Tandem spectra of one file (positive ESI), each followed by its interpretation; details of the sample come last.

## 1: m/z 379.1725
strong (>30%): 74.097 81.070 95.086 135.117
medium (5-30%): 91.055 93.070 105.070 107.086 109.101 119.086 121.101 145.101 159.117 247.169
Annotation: Fragments with one fitting formula: 135.117 C10H15+, 119.086 C9H11+, 109.101 C8H13+, 107.086 C8H11+, 105.070 C8H9+, 95.086 C7H11+, 93.070 C7H9+, 91.055 C7H7+, 81.070 C6H9+, 74.097 C4H12N+. Often a marker: 91.055 (benzyl or tropylium); isomers are possible. Elutes at 8.0 min.

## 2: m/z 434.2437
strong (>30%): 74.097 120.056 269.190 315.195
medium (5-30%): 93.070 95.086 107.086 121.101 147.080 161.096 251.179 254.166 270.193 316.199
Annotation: Ranked ion formulas (unconfirmed): C26H32N3O3+ (83% of fragment height). If right, neutral C26H31N3O3, [M+H]+. Under C26H32N3O3+: peaks explained: 269.190 C19H25O+, 254.166 C16H20N3+, 251.179 C19H23+, 161.096 C11H13O+, 120.056 C6H6N3+, 107.086 C8H11+, 95.086 C7H11+, 93.070 C7H9+, 74.097 C4H12N+. Elutes at 8.0 min.

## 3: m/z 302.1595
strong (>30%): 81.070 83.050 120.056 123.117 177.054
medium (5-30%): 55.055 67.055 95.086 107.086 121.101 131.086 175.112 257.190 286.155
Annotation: Ion formula probably C14H24NO6+. Confidence 0.70. Elutes at 7.9 min.
Peaks:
55.055 C4H7+
67.055 C5H7+
81.070 C6H9+
83.050 C5H7O+
95.086 C7H11+
107.086 C8H11+
123.117 C9H15+
175.112 C12H15O+

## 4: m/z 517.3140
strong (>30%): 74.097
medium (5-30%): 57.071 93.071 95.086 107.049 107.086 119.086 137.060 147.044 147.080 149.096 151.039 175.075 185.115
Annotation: Ion formula probably C30H45O7+. Much of the strong signal is not assigned to this ion. Elutes at 8.0 min.

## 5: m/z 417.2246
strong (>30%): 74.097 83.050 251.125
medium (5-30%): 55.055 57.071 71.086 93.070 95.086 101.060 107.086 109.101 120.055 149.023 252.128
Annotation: Ion formula probably C22H34NaO6+. Confidence 0.59. Elutes at 8.0 min.
Peaks:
55.055 C4H7+
57.071 C4H9+
71.086 C5H11+
83.050 C5H7O+
93.070 C7H9+
95.086 C7H11+
101.060 C5H9O2+
107.086 C8H11+
109.101 C8H13+
149.023 C8H5O3+
251.125 C12H20NaO4+

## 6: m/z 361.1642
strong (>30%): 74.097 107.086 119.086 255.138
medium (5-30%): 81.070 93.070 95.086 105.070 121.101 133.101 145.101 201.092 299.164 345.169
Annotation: Ion formula C20H25O6+; adduct and structure open. Confidence 1.00. Elutes at 8.0 min.
Peaks:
81.070 C6H9+
93.070 C7H9+
95.086 C7H11+
105.070 C8H9+
107.086 C8H11+
119.086 C9H11+
201.092 C13H13O2+
255.138 C17H19O2+

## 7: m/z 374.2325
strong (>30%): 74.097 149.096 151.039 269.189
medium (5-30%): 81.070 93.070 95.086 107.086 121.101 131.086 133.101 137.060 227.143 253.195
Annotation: Ion formula probably C22H32NO4+. Confidence 0.79. Elutes at 8.0 min.
Peaks:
81.070 C6H9+
93.070 C7H9+
95.086 C7H11+
107.086 C8H11+
137.060 C8H9O2+
151.039 C8H7O3+
227.143 C16H19O+
253.195 C19H25+

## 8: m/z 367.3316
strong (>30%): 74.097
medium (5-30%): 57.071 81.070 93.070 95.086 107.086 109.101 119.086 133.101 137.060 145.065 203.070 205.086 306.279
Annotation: A weak lead: FA 18:3;O amide of isobutylamine, C22H39NO2, [M+NH4]+. Confidence 0.55. Elutes at 8.0 min.
Peaks:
57.071 C4H9+
74.097 C4H12N+
81.070 C6H9+
93.070 C7H9+
95.086 C7H11+
107.086 C8H11+
109.101 C8H13+
119.086 C9H11+
137.060 C8H9O2+
145.065 C10H9O+
306.279 C20H36NO+ loss of C2H7NO

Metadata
Source given for the study: environmental samples
Acquired on: Q Exactive HF
Preparation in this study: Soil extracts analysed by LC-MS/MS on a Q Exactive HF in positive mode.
Setting: forest
Material: forest soil
Method: positive mode LC-MS/MS, Q Exactive HF
Project: Tuebingen Forest Soil Meta-Metabolome
Repository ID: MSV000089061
